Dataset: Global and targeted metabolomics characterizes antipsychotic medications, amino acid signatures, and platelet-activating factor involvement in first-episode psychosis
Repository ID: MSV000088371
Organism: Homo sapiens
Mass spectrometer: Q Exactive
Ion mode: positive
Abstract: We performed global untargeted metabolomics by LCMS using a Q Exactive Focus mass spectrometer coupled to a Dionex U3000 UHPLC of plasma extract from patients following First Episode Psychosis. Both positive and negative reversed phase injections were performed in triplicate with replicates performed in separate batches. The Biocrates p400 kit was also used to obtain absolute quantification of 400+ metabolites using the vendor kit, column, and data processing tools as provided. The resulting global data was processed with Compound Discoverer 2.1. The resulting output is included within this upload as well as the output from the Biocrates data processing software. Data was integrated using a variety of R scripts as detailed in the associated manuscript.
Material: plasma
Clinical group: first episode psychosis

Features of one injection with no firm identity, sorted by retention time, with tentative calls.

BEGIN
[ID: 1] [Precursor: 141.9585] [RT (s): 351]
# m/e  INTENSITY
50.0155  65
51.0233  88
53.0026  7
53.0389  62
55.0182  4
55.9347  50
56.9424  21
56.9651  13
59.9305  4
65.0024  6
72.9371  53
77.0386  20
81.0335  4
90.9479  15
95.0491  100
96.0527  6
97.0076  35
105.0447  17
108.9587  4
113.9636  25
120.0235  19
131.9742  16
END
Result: Likely iron adduct ion: FeC3H4NO2+. Confidence 0.97.

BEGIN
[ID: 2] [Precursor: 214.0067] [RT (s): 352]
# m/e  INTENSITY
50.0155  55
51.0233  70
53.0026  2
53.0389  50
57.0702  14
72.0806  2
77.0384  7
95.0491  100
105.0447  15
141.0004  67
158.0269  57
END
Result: Formula: undetermined. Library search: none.

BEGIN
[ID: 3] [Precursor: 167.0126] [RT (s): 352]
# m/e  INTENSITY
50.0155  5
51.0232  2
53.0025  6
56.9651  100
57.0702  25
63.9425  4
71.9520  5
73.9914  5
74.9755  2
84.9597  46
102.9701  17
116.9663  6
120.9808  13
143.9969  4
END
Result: Reads as inorganic or metal-containing ion. Confidence 0.80.

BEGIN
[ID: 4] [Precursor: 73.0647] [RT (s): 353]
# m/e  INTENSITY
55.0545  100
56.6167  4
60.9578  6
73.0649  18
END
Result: C4H9O+; most likely C4H8O as [M+H]+. No structure assigned. Confidence 0.97.
Peak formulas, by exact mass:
  73.0649: C4H9O+ precursor
  55.0545: C4H7+ (H2O lost)
Structure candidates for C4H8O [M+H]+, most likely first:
  2-methylpropanal, CC(C)C=O: 0.17
  3-Buten-1-ol, C=CCCO: 0.07
  Cyclobutanol, OC1CCC1: 0.06
  Butanone, CCC(C)=O: 0.06
  something else: 0.64

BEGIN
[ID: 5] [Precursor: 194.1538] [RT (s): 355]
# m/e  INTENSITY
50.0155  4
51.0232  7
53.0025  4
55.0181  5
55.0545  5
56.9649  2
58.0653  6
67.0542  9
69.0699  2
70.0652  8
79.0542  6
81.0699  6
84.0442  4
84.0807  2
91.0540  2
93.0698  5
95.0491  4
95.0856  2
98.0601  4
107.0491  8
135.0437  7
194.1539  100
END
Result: C12H20NO+; most likely C12H19NO as [M+H]+. No structure assigned. Confidence 0.71.
Peak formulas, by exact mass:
  194.1539: C12H20NO+ precursor
  107.0491: C7H7O+ (C5H13N lost)
  98.0601: C5H8NO+ (C7H12 lost)
  95.0856: C7H11+ (C5H9NO lost)
  95.0491: C6H7O+ (C6H13N lost)
  93.0698: C7H9+
  91.0540: C7H7+
  84.0807: C5H10N+
  84.0442: C4H6NO+
  81.0699: C6H9+
  79.0542: C6H7+
  70.0652: C4H8N+
  69.0699: C5H9+
  67.0542: C5H7+
  58.0653: C3H8N+
  55.0545: C4H7+
  55.0181: C3H3O+
  53.0025: C3HO+
  51.0232: C4H3+
  50.0155: C4H2+•
Structure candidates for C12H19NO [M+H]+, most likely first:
  1-azatricyclo[7.3.1.05,13]tridecan-2-one, O=C1CCC2CCCC3CCCN1C32: 0.16
  something else: 0.84

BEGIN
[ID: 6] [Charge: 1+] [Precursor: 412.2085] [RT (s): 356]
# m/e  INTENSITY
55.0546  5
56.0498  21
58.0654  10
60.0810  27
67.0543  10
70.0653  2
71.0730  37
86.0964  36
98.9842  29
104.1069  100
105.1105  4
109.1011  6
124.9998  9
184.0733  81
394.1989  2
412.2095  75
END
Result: A weak lead: LPC 9:1;O, C17H34NO8P, [M+H]+. Confidence 0.74.
Peak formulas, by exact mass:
  412.2095: C17H35NO8P+ precursor
  184.0733: C5H15NO4P+
  124.9998: C2H6O4P+
  109.1011: C8H13+
  104.1069: C5H14NO+
  98.9842: H4O4P+
  86.0964: C5H12N+
  67.0543: C5H7+
  60.0810: C3H10N+
  58.0654: C3H8N+
  56.0498: C3H6N+
  55.0546: C4H7+

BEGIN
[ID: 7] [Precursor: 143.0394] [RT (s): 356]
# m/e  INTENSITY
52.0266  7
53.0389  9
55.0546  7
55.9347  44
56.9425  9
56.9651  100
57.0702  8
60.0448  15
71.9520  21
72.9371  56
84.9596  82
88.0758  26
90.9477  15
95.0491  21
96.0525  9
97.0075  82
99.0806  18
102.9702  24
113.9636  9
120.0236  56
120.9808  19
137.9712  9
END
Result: By mass alone: 95.0491 C6H7O+. Formula: undetermined. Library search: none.

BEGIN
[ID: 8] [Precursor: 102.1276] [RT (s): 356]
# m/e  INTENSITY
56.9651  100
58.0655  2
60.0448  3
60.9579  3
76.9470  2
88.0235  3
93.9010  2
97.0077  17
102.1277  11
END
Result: Best ion formula, uncertain: C6H16N+. Much of the strong signal is not assigned to this ion.

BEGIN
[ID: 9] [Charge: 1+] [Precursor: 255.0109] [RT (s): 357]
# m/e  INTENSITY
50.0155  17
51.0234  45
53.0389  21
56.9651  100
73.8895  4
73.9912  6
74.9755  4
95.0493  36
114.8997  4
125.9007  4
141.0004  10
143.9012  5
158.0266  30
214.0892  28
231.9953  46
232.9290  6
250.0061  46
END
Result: By mass alone: 53.0389 C4H5+, 51.0234 C4H3+. Formula: undetermined. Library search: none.

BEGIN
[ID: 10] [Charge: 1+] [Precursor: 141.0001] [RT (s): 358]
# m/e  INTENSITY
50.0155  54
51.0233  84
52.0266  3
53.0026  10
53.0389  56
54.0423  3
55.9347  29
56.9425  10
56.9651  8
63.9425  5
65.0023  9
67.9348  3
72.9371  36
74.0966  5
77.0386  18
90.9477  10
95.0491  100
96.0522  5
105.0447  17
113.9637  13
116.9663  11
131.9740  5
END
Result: Ion formula C6H5O2S+; adduct and structure open. Much of the strong signal is not assigned to this ion.

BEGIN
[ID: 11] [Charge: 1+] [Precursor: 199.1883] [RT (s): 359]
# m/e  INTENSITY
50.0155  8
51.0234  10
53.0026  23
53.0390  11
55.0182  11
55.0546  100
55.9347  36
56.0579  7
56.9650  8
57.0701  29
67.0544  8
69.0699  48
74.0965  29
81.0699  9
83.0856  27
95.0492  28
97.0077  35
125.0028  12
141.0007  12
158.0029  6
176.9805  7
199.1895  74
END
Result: By mass alone: 74.0965 C4H12N+. Formula: undetermined. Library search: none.

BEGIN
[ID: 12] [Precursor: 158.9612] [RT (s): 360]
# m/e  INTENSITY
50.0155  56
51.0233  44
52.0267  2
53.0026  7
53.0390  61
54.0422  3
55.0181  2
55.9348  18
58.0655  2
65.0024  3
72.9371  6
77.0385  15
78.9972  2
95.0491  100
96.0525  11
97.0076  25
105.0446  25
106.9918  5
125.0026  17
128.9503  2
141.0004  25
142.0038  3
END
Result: Formula: undetermined. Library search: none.

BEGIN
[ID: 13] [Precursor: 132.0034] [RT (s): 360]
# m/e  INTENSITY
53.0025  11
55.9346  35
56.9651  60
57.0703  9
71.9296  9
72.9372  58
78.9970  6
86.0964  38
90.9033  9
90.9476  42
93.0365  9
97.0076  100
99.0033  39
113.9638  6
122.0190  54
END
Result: Formula: undetermined. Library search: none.

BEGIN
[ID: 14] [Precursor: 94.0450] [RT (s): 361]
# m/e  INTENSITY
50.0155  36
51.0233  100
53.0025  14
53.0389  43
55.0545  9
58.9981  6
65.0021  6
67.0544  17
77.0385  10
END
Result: Formula: undetermined. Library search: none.

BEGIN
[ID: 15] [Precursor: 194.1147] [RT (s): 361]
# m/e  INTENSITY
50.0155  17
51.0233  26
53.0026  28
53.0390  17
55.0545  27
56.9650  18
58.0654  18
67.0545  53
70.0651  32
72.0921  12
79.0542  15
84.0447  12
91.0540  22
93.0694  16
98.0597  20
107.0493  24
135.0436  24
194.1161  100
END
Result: Best ion formula, uncertain: C11H16NO2+. Confidence 0.83.
Peak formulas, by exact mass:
  194.1161: C11H16NO2+ precursor
  135.0436: C8H7O2+ (C3H9N lost)
  107.0493: C7H7O+ (C4H9NO lost)
  98.0597: C5H8NO+ (C6H8O lost)
  93.0694: C7H9+
  91.0540: C7H7+
  84.0447: C4H6NO+
  79.0542: C6H7+
  70.0651: C4H8N+
  67.0545: C5H7+
  58.0654: C3H8N+
  55.0545: C4H7+
  53.0390: C4H5+
  53.0026: C3HO+
  51.0233: C4H3+
  50.0155: C4H2+•

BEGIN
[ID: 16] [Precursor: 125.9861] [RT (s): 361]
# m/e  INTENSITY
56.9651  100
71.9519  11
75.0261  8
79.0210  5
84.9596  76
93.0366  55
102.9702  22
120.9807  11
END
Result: Reads as inorganic or metal-containing ion. Confidence 0.80.

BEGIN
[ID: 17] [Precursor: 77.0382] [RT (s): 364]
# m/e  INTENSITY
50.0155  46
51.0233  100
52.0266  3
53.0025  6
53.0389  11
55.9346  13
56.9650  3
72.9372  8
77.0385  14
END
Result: Tentatively Phenol, Oc1ccccc1 (C6H6O, [M+H-H2O]+). Confidence 0.68.
Peak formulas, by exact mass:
  77.0385: C6H5+ precursor
  51.0233: C4H3+ (C2H2 lost)
  50.0155: C4H2+•
Structure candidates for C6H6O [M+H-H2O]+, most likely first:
  Phenol, Oc1ccccc1: 0.68
  something else: 0.32

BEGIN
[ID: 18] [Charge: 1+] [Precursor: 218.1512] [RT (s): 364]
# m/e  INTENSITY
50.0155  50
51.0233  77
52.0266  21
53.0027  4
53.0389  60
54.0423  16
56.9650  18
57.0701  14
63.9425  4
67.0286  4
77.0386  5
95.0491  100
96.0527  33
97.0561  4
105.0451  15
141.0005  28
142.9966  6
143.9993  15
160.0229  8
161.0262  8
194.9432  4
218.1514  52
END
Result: C12H21NNaO+; most likely C12H21NO as [M+Na]+. No structure assigned. Another ion of the same compound would help confirm this. Confidence 0.70.
Peak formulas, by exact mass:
  218.1514: C12H21NNaO+ precursor
  95.0491: C6H7O+
  77.0386: C6H5+
  57.0701: C4H9+
  53.0389: C4H5+
  51.0233: C4H3+
  50.0155: C4H2+•

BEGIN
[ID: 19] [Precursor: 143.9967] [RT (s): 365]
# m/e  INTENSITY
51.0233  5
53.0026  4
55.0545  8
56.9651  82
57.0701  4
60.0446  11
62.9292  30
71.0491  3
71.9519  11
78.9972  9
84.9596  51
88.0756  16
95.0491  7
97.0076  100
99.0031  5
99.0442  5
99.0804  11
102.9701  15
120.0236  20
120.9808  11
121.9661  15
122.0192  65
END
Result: Reads as inorganic or metal-containing ion. A better scan would help confirm this. Confidence 0.78.

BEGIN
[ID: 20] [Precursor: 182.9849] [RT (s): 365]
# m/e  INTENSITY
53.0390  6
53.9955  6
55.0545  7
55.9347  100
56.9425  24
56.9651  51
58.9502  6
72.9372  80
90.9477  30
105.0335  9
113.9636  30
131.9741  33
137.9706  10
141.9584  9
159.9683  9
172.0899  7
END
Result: Reads as inorganic or metal-containing ion. Confidence 0.80.

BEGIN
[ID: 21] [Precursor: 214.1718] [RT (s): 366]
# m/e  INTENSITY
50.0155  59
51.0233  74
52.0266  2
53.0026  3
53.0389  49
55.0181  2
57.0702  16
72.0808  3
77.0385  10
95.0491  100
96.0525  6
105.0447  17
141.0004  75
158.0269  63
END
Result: Formula: undetermined. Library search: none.

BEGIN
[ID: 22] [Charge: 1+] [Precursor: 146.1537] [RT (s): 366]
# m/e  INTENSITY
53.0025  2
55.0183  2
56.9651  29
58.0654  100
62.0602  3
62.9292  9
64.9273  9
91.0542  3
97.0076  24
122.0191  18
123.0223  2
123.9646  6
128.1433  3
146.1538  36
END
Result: Best ion formula, uncertain: C8H20NO+. Confidence 0.80.
Peak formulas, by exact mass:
  146.1538: C8H20NO+ precursor
  58.0654: C3H8N+ (C5H12O lost)
